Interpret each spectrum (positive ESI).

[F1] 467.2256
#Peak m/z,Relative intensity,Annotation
97.0669,41,
119.0859,77,
120.0908,25,
145.0984,29,
147.1175,330,
148.1201,37,
165.1328,34,
171.1110,22,
205.1621,45,
227.1428,37,
231.9712,20,
287.1665,79,
289.1476,23,C12H19F2N4O2+
303.1839,20,C21H23N2+
325.9301,30,
341.1232,25,
349.1683,38,
349.2405,20,
362.2188,28,
368.9545,20,
373.1392,35,
387.2014,53,C23H27F2NO2+•
389.2070,20,
391.1435,60,
393.1373,30,
405.1870,28,C24H23F2N4+ (loss of C2H6O2)
407.2049,135,
408.2219,29,C25H28F2N3+ (loss of CHNO2)
409.1767,80,
410.1876,27,
414.1616,21,
450.8570,25,
456.3476,22,
464.8040,22,
465.2133,60,
467.2260,1000,C26H29F2N4O2+ (precursor)
-> Tentative composition C26H29F2N4O2+. Confidence 0.60. Retention 293 s.
Ranked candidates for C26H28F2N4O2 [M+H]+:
CC(C)Cn1c(=O)c2c(ncn2Cc2ccc(C(C)(C)C)cc2)n(-c2ccc(F)cc2F)c1=O: 0.15
other: 0.85

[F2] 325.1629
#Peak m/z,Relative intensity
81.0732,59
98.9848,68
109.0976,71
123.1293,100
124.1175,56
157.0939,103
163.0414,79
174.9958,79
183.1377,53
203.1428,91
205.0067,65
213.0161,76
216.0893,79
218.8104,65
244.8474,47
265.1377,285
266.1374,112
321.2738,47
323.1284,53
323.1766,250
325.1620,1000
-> Tentative composition C15H26NaO6+. This scan alone may not settle the call. Retention 293 s.

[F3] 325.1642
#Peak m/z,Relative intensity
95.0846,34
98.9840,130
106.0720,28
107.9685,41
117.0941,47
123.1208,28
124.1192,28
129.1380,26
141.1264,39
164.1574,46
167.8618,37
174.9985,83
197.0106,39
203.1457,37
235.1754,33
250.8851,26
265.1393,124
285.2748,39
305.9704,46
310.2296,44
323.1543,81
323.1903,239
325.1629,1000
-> Tentative composition C15H26NaO6+. This scan alone may not settle the call. Retention 294 s.

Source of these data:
Organism: Homo sapiens
Mass spectrometer: maXis impact HD
Method: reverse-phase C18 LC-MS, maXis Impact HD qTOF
Extract: 90% ethanol-water
Material: stool (fecal swab)
Data set: American Gut Phase 1 - Metabolomics
Keywords: human, stool, fecal, metabolome
